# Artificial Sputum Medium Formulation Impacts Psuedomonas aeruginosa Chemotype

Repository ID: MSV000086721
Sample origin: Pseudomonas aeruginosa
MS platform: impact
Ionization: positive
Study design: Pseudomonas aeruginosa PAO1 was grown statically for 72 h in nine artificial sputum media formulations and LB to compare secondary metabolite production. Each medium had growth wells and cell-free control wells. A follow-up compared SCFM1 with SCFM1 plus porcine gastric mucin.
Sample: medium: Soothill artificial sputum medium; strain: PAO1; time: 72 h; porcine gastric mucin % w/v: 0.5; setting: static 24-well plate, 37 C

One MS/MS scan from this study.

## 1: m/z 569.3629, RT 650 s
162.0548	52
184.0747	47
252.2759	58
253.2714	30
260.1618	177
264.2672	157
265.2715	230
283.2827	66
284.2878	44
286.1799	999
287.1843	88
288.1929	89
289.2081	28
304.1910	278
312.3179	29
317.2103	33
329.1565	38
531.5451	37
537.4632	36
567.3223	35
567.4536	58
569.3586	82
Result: Best ion formula, uncertain: C30H58KO5S+. This ion alone may not settle the call.
